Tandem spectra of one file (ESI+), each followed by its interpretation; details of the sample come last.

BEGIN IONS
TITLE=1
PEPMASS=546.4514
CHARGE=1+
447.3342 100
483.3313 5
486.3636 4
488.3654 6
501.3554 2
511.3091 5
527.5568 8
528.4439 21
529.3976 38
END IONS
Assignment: Best ion formula, uncertain: C34H60NO4+. This scan alone may not settle the call. Confidence 0.76. Retention 4322 s.
Assigned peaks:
- 447.3342 C27H45NO4+•
- 528.4439 C34H58NO3+ (loss of H2O)

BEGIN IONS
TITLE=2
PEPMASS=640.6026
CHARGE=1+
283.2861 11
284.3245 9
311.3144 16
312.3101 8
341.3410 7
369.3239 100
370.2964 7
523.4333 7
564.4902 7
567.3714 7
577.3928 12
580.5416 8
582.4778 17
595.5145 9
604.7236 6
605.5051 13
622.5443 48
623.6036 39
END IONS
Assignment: Best ion formula, uncertain: C43H78NO2+. Retention 4323 s.

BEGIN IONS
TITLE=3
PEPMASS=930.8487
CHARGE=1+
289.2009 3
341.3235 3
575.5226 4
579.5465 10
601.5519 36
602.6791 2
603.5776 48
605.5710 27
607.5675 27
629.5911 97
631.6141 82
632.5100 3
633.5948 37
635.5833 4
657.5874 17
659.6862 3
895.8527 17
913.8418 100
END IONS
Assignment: Best ion formula, uncertain: C59H112NO6+. Retention 4326 s.

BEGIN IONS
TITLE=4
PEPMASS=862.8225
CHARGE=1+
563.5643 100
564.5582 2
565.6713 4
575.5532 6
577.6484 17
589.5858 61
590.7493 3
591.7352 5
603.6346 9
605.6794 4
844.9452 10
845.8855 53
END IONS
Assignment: Best ion formula, uncertain: C55H108NO5+. This scan alone may not settle the call. Retention 4326 s.

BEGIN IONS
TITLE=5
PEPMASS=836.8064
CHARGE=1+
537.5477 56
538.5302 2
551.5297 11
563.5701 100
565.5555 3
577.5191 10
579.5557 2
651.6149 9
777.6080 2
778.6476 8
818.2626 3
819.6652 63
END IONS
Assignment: Best ion formula, uncertain: C53H106NO5+. Much of the strong signal is not assigned to this ion. Retention 4326 s.

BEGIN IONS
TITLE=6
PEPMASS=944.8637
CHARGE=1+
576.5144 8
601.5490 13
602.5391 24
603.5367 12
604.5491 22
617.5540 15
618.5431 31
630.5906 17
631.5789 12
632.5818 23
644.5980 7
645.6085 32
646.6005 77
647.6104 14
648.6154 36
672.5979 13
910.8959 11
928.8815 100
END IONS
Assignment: Ion formula C60H114NO6+; adduct and structure open. Retention 4327 s.

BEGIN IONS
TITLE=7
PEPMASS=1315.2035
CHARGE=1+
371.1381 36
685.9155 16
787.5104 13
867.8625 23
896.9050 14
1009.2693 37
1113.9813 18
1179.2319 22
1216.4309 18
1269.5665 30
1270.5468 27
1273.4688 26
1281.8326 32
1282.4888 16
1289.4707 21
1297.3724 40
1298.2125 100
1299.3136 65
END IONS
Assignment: Best ion formula, uncertain: C90H156NO4+. Another ion of the same compound would help confirm this. Much of the strong signal is not assigned to this ion. Retention 4329 s.

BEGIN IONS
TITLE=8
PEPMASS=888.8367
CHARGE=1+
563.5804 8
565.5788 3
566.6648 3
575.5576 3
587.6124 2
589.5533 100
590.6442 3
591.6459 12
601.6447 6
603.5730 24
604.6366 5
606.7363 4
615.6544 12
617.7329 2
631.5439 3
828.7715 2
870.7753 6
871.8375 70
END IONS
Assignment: Best ion formula, uncertain: C57H110NO5+. Retention 4331 s.

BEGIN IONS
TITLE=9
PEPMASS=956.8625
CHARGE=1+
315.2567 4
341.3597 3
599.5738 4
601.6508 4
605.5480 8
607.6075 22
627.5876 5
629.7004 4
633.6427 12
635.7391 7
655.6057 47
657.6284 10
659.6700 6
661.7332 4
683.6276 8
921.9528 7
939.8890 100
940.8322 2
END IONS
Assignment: Ion formula C61H114NO6+; adduct and structure open. This scan alone may not settle the call. Much of the strong signal is not assigned to this ion. Retention 4332 s.

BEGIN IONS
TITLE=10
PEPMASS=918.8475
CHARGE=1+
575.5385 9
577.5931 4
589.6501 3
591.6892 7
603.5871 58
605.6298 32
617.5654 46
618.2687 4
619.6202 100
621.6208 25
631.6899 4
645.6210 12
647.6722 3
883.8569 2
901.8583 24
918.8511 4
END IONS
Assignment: Best ion formula, uncertain: C58H112NO6+. Retention 4334 s.

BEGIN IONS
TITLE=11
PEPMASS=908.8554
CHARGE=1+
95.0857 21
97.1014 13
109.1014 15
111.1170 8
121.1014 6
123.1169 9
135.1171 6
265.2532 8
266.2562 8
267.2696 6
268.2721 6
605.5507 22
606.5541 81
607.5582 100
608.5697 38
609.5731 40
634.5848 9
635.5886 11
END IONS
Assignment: Best ion formula, uncertain: C57H112NO6+. What was isolated is the M+2 isotope of that ion. Retention 4334 s.

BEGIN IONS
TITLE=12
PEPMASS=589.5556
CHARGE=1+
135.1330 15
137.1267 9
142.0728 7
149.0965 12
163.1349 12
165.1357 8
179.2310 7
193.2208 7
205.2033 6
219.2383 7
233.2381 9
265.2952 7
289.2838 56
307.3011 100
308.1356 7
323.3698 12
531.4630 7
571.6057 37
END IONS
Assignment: Best ion formula, uncertain: C39H73O3+. Retention 4335 s.

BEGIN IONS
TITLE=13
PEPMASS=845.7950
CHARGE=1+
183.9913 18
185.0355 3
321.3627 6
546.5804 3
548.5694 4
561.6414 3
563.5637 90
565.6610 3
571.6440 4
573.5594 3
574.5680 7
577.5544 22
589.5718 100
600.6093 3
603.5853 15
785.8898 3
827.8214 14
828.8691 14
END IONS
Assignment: Best ion formula, uncertain: C55H105O5+. Another ion of the same compound would help confirm this. Retention 4337 s.

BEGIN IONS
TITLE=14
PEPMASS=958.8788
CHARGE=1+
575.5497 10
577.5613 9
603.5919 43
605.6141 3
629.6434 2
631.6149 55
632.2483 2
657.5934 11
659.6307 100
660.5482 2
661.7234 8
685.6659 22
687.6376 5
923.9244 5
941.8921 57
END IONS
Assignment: Ion formula C61H116NO6+; adduct and structure open. This scan alone may not settle the call. Retention 4338 s.

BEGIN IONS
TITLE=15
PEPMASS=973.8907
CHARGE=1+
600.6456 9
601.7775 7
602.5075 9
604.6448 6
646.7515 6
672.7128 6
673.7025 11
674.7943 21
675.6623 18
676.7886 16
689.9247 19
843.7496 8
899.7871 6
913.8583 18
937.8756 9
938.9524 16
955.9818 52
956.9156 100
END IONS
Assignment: Best ion formula, uncertain: C61H117N2O6+. Another ion of the same compound would help confirm this. Retention 4340 s.

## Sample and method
Organism or sample type: Mus musculus
Mass spectrometer: LTQ Orbitrap Velos Pro
This injection: material: lung; time: 2 days; method: lipidomics LC-MS/MS positive mode, LTQ Orbitrap Velos Pro
Data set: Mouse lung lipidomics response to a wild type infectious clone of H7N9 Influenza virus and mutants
Tags: omics, lipidomics, H7N9
